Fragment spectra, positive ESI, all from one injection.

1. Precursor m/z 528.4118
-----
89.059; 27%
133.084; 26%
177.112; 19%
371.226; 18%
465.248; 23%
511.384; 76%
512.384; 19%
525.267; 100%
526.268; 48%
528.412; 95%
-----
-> Ion C26H58NO9+, likely [M+NH4]+ of C26H54O9; structure open. Retention time: 5.9 min.

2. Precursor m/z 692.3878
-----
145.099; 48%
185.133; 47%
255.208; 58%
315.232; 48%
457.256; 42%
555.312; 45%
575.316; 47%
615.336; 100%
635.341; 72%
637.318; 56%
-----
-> Best ion formula, uncertain: C33H58NO14+. This scan alone may not settle the call. Retention time: 6.1 min.

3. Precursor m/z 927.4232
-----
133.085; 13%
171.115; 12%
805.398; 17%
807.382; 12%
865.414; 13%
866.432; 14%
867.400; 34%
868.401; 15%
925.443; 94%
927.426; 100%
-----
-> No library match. Formula: undetermined. Precursor loses C2H4O2 to 867.400. Retention time: 6.0 min.

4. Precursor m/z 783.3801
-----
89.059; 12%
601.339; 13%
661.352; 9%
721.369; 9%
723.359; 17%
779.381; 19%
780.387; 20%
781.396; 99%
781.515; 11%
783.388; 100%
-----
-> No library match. Formula: undetermined. Precursor loses C2H4O2 to 723.359. By mass alone: 89.059 C4H9O2+. Retention time: 6.1 min.

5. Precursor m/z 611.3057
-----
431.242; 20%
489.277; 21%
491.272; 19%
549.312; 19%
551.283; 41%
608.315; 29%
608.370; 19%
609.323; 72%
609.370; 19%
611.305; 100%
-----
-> Best ion formula, uncertain: C29H48NaO12+. This scan alone may not settle the call. Retention time: 5.9 min.

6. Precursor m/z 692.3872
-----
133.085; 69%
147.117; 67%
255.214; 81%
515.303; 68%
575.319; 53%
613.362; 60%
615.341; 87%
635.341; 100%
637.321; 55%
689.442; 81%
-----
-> Best ion formula, uncertain: C33H58NO14+. This scan alone may not settle the call. Retention time: 6.1 min.

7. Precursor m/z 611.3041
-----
133.084; 3%
371.218; 5% "C21H32NaO4+"
431.241; 7% "C23H36NaO6+"
489.282; 3%
491.265; 9% "C27H39O8+"
549.300; 5% "C28H46NaO9+ (CH2O3 lost)"
551.283; 14%
552.288; 6%
609.323; 24%
611.305; 100% "C29H48NaO12+ (precursor)"
-----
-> Best ion formula, uncertain: C29H48NaO12+. This scan alone may not settle the call. Estimated probability 0.86. Retention time: 6.0 min.

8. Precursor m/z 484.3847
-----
85.100; 13% "C6H13+"
89.059; 29% "C4H9O2+"
133.086; 37% "C6H13O3+"
177.111; 21% "C8H17O4+"
229.222; 9%
273.238; 10%
327.204; 23%
467.358; 100% "C24H51O8+ (NH3 lost)"
468.361; 22%
484.384; 66% "C24H54NO8+ (precursor)"
-----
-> Ion C24H54NO8+, likely [M+NH4]+ of C24H50O8; structure open. This scan alone may not settle the call. Estimated probability 0.70. Retention time: 5.9 min.
Possible structures for C24H50O8 [M+NH4]+ (probability): CCCCCCCCCCOCCOCCOCCOCCOCCOCCOCCO (0.24) | other (0.76)

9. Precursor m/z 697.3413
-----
89.060; 4% "C4H9O2+"
397.234; 4% "C23H34NaO4+"
457.256; 4% "C25H38NaO6+"
517.276; 5% "C27H42NaO8+"
577.297; 5%
635.337; 4% "C32H52NaO11+ (CH2O3 lost)"
637.317; 14% "C31H50NaO12+ (C2H4O2 lost)"
638.320; 4%
695.362; 27%
697.342; 100% "C33H54NaO14+ (precursor)"
-----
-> Best ion formula, uncertain: C33H54NaO14+. This scan alone may not settle the call. Estimated probability 0.75. Retention time: 6.1 min.

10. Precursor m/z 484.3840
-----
85.101; 11% "C6H13+"
89.059; 52% "C4H9O2+"
133.084; 52%
177.112; 19% "C8H17O4+"
273.238; 7%
327.200; 43% "C14H31O8+"
328.202; 8%
467.355; 100% "C24H51O8+ (NH3 lost)"
468.361; 28%
484.384; 83% "C24H54NO8+ (precursor)"
-----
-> [M+NH4]+ of C24H50O8; a weak lead is CCCCCCCCCCOCCOCCOCCOCCOCCOCCOCCO or something close to it. Estimated probability 0.57. Retention time: 5.9 min.
Possible structures for C24H50O8 [M+NH4]+ (probability): CCCCCCCCCCOCCOCCOCCOCCOCCOCCOCCO (0.57) | CC(C)CCCCCCCOCCOCCOCCOCCOCCOCCOCCO (0.06) | other (0.37)

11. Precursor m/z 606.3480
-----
133.101; 38% "C10H13+"
145.099; 37%
173.132; 36% "C13H17+"
229.194; 100% "C17H25+"
289.215; 51% "C19H29O2+"
469.282; 48% "C28H39NO5+•"
529.297; 100% "C27H45O10+ (C2H7NO2 lost)"
530.303; 32%
551.289; 31% "C25H45NO12+•"
603.412; 83%
-----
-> Best ion formula, uncertain: C29H52NO12+. This scan alone may not settle the call. Estimated probability 0.81. Retention time: 6.0 min.

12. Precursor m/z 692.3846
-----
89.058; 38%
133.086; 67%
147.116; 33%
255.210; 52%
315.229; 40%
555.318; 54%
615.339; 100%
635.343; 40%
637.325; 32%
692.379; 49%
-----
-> Best ion formula, uncertain: C33H58NO14+. This scan alone may not settle the call. Retention time: 6.1 min.

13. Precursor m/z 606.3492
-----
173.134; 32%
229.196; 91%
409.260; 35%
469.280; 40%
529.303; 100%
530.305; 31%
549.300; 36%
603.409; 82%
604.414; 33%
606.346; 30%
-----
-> Best ion formula, uncertain: C29H52NO12+. This scan alone may not settle the call. Retention time: 6.0 min.

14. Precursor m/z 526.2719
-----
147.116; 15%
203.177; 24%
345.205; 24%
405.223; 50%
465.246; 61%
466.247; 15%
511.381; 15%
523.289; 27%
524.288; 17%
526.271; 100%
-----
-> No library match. Formula: undetermined. By mass alone: 147.116 C11H15+. Retention time: 5.9 min.

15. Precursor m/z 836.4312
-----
145.099; 24%
197.133; 29% "C15H17+"
279.209; 100% "C21H27+"
339.231; 35% "C23H31O2+"
399.249; 31%
721.337; 25%
759.381; 77% "C37H59O16+ (C2H7NO2 lost)"
781.370; 49% "C35H59NO18+•"
834.455; 24%
836.427; 44% "C39H66NO18+ (precursor)"
-----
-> Best ion formula, uncertain: C39H66NO18+. This scan alone may not settle the call. Estimated probability 0.72. Retention time: 6.0 min.

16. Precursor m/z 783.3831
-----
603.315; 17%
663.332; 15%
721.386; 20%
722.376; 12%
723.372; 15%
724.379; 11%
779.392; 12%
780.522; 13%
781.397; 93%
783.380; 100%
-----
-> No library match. Formula: undetermined. Retention time: 6.1 min.

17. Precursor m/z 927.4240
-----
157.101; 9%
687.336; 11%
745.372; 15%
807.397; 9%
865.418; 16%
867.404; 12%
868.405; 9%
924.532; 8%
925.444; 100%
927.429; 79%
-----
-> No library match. Formula: undetermined. Precursor loses C2H4O2 to 867.404. By mass alone: 157.101 C12H13+. Retention time: 6.0 min.

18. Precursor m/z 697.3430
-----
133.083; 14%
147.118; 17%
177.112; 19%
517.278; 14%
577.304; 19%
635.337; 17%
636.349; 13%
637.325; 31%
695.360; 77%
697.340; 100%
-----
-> Best ion formula, uncertain: C33H54NaO14+. This scan alone may not settle the call. Retention time: 6.0 min.

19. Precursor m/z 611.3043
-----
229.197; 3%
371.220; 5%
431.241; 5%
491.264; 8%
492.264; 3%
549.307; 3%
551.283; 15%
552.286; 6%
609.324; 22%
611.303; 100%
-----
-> Best ion formula, uncertain: C29H48NaO12+. This scan alone may not settle the call. Retention time: 6.0 min.

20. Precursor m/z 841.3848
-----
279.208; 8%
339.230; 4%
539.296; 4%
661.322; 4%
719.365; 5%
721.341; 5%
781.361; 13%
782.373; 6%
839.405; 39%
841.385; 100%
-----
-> Best ion formula, uncertain: C39H62NaO18+. Another ion of the same compound would help confirm this. Retention time: 6.0 min.

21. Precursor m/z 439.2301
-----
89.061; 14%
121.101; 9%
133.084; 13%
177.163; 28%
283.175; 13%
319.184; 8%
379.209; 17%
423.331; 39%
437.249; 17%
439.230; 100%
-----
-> Best ion formula, uncertain: C21H36NaO8+. This scan alone may not settle the call. Retention time: 6.0 min.

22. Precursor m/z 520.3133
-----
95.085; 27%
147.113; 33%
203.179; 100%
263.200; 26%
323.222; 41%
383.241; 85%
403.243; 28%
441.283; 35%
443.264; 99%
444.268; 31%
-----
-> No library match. Formula: undetermined. By mass alone: 95.085 C7H11+. Retention time: 5.9 min.

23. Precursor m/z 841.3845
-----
145.101; 4% "C11H13+"
171.118; 7%
279.208; 8%
541.282; 4%
661.322; 5%
721.336; 4% "C35H54NaO14+"
781.358; 14% "C37H58NaO16+ (C2H4O2 lost)"
782.358; 6%
839.408; 24%
841.386; 100% "C39H62NaO18+ (precursor)"
-----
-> Best ion formula, uncertain: C39H62NaO18+. Another ion of the same compound would help confirm this. Estimated probability 0.70. Retention time: 6.1 min.

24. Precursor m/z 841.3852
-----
159.116; 3% "C12H15+"
279.209; 5%
280.213; 4%
339.228; 4% "C21H32NaO2+"
721.351; 4%
779.383; 4% "C38H60NaO15+ (CH2O3 lost)"
781.362; 12%
782.365; 6%
839.408; 26%
841.386; 100% "C39H62NaO18+ (precursor)"
-----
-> Best ion formula, uncertain: C39H62NaO18+. Another ion of the same compound would help confirm this. Estimated probability 0.67. Retention time: 6.0 min.

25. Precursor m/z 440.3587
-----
89.059; 18% "C4H9O2+"
121.101; 15% "C9H13+"
133.086; 25% "C6H13O3+"
177.111; 13% "C8H17O4+"
177.162; 22%
283.174; 46% "C12H27O7+"
379.206; 27%
423.331; 100% "C22H47O7+ (NH3 lost)"
424.337; 22%
440.356; 31% "C22H50NO7+ (precursor)"
-----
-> Ion C22H50NO7+, likely [M+NH4]+ of C22H46O7; structure open. Class: Organooxygen compounds. This scan alone may not settle the call. Estimated probability 0.92. Retention time: 6.0 min.
Possible structures for C22H46O7 [M+NH4]+ (probability): CCCCCCCCCCOCCOCCOCCOCCOCCOCCO (0.37) | CCCCCCCCC(C)OCCOCCOCCOCCOCCOCCO (in silico) (0.04) | CCCCCC(CCC)COCCOCCOCCOCCOCCOCCO (0.04) | other (0.55)

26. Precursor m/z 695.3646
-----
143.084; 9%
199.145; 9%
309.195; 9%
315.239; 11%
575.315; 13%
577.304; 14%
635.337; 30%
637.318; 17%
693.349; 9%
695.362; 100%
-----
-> Composition C36H55O13+; not identified further. This scan alone may not settle the call. Retention time: 6.0 min.

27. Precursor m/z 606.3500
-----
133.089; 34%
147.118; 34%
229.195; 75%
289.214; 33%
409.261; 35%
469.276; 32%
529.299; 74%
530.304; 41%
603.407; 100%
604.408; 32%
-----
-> Best ion formula, uncertain: C29H52NO12+. This scan alone may not settle the call. Retention time: 6.0 min.

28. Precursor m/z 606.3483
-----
159.116; 46% "C12H15+"
173.133; 30% "C13H17+"
229.195; 72% "C17H25+"
289.216; 45% "C19H29O2+"
469.283; 69% "C28H39NO5+•"
529.298; 100% "C27H45O10+ (C2H7NO2 lost)"
530.307; 35% "C27H46O10+•"
551.282; 37%
603.408; 77%
604.409; 42%
-----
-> Best ion formula, uncertain: C29H52NO12+. This scan alone may not settle the call. Estimated probability 0.81. Retention time: 6.0 min.

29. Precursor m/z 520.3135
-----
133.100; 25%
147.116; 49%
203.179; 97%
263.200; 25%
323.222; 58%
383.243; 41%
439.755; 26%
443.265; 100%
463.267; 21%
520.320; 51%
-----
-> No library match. Formula: undetermined. By mass alone: 133.100 C10H13+. Retention time: 5.9 min.

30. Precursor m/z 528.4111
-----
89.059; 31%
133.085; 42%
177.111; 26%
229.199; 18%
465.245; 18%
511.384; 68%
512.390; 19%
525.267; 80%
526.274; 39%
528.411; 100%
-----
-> Ion C26H58NO9+, likely [M+NH4]+ of C26H54O9; structure open. Retention time: 6.0 min.

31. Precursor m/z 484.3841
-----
89.059; 51% "C4H9O2+"
133.086; 33% "C6H13O3+"
141.164; 9% "C10H21+"
177.109; 11%
221.139; 7% "C10H21O5+"
327.199; 55% "C14H31O8+"
328.202; 14%
467.357; 100% "C24H51O8+ (NH3 lost)"
468.363; 33%
484.384; 79% "C24H54NO8+ (precursor)"
-----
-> [M+NH4]+ of C24H50O8; a weak lead is CCCCCCCCCCOCCOCCOCCOCCOCCOCCOCCO or something close to it. Estimated probability 0.58. Retention time: 5.9 min.
Possible structures for C24H50O8 [M+NH4]+ (probability): CCCCCCCCCCOCCOCCOCCOCCOCCOCCOCCO (0.58) | CC(C)CCCCCCCOCCOCCOCCOCCOCCOCCOCCO (0.06) | other (0.36)

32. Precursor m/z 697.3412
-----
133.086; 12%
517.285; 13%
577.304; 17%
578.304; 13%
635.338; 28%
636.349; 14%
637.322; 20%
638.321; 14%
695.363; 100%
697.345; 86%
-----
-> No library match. Formula: undetermined. Retention time: 6.0 min.

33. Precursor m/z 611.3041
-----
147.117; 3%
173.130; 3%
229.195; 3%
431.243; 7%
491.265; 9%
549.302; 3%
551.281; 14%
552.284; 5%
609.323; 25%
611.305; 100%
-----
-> Best ion formula, uncertain: C29H48NaO12+. This scan alone may not settle the call. Retention time: 6.0 min.

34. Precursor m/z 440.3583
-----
89.058; 31%
133.085; 29% "C6H13O3+"
177.111; 15%
283.174; 50% "C12H27O7+"
284.181; 8%
379.210; 15%
423.331; 100% "C22H47O7+ (NH3 lost)"
424.338; 15%
438.251; 9%
440.357; 31% "C22H50NO7+ (precursor)"
-----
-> Ion C22H50NO7+, likely [M+NH4]+ of C22H46O7; structure open. Class: Organooxygen compounds. This scan alone may not settle the call. Estimated probability 0.92. Retention time: 5.9 min.
Possible structures for C22H46O7 [M+NH4]+ (probability): CCCCCCCCCCOCCOCCOCCOCCOCCOCCO (0.37) | CCCCCCCCC(C)OCCOCCOCCOCCOCCOCCO (in silico) (0.04) | CCCCCC(CCC)COCCOCCOCCOCCOCCOCCO (0.04) | other (0.55)

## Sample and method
Sample origin: Homo sapiens
Mass spectrometer: maXis impact HD
Sample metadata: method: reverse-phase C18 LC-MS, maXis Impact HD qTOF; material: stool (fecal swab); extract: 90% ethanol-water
Project: American Gut Phase 1 - Metabolomics
